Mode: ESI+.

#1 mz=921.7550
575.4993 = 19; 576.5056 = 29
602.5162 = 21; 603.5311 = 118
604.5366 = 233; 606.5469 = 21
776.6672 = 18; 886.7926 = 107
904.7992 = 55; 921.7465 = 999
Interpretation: Best ion formula, uncertain: C57H102NaO7+. It comes off at 9.7 min.
Fragment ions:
m/z 921.7465 C57H102NaO7+ (precursor)
m/z 575.4993 C35H68NaO4+

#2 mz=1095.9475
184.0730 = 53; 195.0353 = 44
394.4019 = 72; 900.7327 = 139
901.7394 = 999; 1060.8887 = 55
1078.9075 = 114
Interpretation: Best ion formula, uncertain: C65H128N2O8P+. It comes off at 9.8 min.
Fragment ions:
m/z 1078.9075 C65H125NO8P+ (loss of NH3)
m/z 901.7394 C51H102N2O8P+
m/z 394.4019 C26H52NO+
m/z 184.0730 C5H15NO4P+

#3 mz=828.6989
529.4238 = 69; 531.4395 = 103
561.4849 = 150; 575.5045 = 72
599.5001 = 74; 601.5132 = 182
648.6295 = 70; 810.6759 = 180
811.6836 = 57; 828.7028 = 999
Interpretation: Best ion formula, uncertain: C52H94NO6+. Confidence 0.76. It comes off at 9.8 min.
Fragment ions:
m/z 828.7028 C52H94NO6+ (precursor)
m/z 811.6836 C52H91O6+ (loss of NH3)
m/z 810.6759 C52H90O6+•
m/z 648.6295 C42H82NO3+
m/z 599.5001 C39H67O4+
m/z 575.5045 C37H67O4+
m/z 561.4849 C36H65O4+
m/z 531.4395 C34H59O4+
m/z 529.4238 C34H57O4+

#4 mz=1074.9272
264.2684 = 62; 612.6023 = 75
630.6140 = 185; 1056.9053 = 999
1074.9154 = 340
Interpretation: C66H124NO9+; most likely C66H123NO9 as [M+H]+. No structure assigned. It comes off at 9.9 min.

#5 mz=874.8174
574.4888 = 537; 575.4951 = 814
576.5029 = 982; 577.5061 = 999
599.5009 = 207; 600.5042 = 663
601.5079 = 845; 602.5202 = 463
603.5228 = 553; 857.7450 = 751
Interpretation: Best ion formula, uncertain: C56H108NO5+. It comes off at 10.3 min.

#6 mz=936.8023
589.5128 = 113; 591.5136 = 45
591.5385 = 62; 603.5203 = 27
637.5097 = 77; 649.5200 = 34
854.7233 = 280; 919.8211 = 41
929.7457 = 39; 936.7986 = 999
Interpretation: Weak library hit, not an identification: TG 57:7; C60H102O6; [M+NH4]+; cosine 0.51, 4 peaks. It comes off at 10.4 min.

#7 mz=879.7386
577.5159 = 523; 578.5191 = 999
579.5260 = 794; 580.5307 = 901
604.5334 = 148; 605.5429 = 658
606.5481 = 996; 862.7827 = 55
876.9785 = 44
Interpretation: Best ion formula, uncertain: C57H99O6+. Another ion of the same compound would help confirm this. Much of the strong signal is not assigned to this ion. It comes off at 11.0 min.

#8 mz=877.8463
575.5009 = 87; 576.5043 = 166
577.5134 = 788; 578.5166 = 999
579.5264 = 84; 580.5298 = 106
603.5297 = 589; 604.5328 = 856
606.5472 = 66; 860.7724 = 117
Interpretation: Best ion formula, uncertain: C56H110NO5+. The selected precursor is its M+1 isotope peak. It comes off at 11.1 min.

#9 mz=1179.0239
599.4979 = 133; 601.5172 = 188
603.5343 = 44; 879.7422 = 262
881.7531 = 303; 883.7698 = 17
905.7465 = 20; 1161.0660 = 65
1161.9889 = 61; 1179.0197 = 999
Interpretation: Best ion formula, uncertain: C75H136NO8+. Confidence 0.66. It comes off at 11.1 min.
Ranked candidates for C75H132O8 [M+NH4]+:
CCC=CCC=CCC=CCCCCCCCC(=O)OC(COC(=O)CCCCCCCC=CCC=CCCCCC)COC(=O)CCCCCC(CCCCCCCCCCC)OC(=O)CCCCCCCC=CCCCCCCCC (in silico): 11%
other: 89%
Fragment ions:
m/z 1179.0197 C75H136NO8+ (precursor)
m/z 883.7698 C57H103O6+
m/z 881.7531 C57H101O6+
m/z 879.7422 C57H99O6+

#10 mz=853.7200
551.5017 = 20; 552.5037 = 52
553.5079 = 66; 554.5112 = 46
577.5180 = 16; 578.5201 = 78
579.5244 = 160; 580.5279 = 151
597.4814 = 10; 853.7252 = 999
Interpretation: Ion formula C53H98NaO6+; adduct and structure open. Another ion of the same compound would help confirm this. It comes off at 11.1 min.

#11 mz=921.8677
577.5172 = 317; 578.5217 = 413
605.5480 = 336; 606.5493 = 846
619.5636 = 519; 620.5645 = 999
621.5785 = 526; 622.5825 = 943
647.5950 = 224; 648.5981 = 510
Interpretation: Ion formula C58H114NO6+; adduct and structure open. Likely class: Glycerolipids. The selected precursor is its M+1 isotope peak. Confidence 0.92. It comes off at 11.2 min.

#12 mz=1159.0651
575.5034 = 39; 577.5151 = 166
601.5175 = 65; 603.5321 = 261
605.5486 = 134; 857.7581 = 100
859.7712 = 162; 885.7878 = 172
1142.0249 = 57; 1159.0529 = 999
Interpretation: Ion formula C73H140NO8+; adduct and structure open. It comes off at 11.6 min.

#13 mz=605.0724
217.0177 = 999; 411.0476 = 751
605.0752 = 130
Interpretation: Candidate ion formulas, none certain: C24H22NaO17+ 0.12. It comes off at 12.0 min.

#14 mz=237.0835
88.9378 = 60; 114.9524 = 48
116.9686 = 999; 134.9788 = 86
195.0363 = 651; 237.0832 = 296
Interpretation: Likely calcium adduct ion: CaC8H21O3S+. Confidence 0.93. It comes off at 12.1 min.

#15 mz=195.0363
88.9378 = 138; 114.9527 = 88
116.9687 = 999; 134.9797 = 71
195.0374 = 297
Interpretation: Reads as inorganic or metal-containing ion. Confidence 0.80. It comes off at 12.1 min.

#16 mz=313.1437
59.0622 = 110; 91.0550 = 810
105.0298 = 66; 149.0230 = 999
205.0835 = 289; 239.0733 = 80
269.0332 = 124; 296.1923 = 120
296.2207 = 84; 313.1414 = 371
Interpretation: Best ion formula, uncertain: C19H21O4+. The call may need more than this one scan. Confidence 0.59. It comes off at 12.4 min.
Ranked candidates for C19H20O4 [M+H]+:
Benzyl butyl phthalate, CCCCOC(=O)c1ccccc1C(=O)OCc1ccccc1: 48%
other: 52%
Fragment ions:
m/z 313.1414 C19H21O4+ (precursor)
m/z 149.0230 C8H5O3+
m/z 91.0550 C7H7+

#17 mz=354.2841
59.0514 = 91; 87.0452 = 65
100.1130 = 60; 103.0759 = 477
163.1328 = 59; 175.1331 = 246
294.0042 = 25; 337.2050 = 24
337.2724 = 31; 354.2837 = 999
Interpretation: Tentatively CCCCOCCOCCOCOCCOCCOCCCC (C17H36O6, [M+NH4]+). Likely class: Organooxygen compounds. Confidence 0.59. It comes off at 12.4 min.
Ranked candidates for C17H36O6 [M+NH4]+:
CCCCOCCOCCOCOCCOCCOCCCC: 59%
other: 41%
Fragment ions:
m/z 354.2837 C17H40NO6+ (precursor)
m/z 175.1331 C9H19O3+
m/z 163.1328 C8H19O3+
m/z 103.0759 C5H11O2+
m/z 87.0452 C4H7O2+

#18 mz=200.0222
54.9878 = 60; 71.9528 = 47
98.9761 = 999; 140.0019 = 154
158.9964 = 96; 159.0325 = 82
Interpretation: Likely calcium adduct ion: CaC6H10NO4+. Confidence 0.80. It comes off at 15.6 min.

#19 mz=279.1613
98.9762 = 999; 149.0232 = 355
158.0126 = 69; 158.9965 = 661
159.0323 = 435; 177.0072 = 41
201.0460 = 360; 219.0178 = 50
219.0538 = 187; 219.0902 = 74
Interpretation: Likely calcium adduct ion: CaC13H28O2Na+. Confidence 0.75. It comes off at 15.7 min.

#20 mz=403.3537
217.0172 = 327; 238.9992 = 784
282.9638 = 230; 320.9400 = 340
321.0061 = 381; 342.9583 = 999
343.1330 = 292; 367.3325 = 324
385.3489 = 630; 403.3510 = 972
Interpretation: Precursor loses 2 H2O to 367.3325. It comes off at 16.6 min.

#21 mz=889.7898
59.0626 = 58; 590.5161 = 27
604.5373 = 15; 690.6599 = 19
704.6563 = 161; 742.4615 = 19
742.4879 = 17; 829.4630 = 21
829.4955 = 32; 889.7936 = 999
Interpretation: Best ion formula, uncertain: C55H105N2O6+. Another ion of the same compound would help confirm this. Confidence 0.57. It comes off at 17.0 min.
Fragment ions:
m/z 889.7936 C55H105N2O6+ (precursor)
m/z 704.6563 C45H86NO4+
m/z 590.5161 C37H68NO4+

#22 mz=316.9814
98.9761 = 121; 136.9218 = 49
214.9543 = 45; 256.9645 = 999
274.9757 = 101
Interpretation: Reads as inorganic or metal-containing ion. Confidence 0.80. It comes off at 18.1 min.

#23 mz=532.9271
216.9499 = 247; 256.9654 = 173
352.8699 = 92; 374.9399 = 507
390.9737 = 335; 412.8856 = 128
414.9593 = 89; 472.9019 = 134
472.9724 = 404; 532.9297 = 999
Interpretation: Reads as inorganic or metal-containing ion. Confidence 0.80. It comes off at 18.6 min.

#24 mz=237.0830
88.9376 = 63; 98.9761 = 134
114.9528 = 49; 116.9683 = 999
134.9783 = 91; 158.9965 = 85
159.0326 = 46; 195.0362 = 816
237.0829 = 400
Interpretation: Likely calcium adduct ion: CaC8H21O3S+. Confidence 0.93. It comes off at 19.0 min.

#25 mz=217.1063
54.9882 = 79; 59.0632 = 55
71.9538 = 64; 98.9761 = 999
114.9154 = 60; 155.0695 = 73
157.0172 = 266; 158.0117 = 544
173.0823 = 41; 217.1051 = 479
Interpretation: Best ion formula, uncertain: C10H17O5+. The call may need more than this one scan. It comes off at 19.1 min.

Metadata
Organism or sample type: Mus musculus
Sample: strain: BL6 (C57BL/6J); method: QTOF positive mode; time: 36 weeks of age; treatment: high-fat diet (54% kcal lard); genotype: wild type; material: sciatic nerve
Dataset: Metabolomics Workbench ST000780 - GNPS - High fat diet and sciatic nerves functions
Keywords: Metabolomics Workbench, ST000780, MS analysis
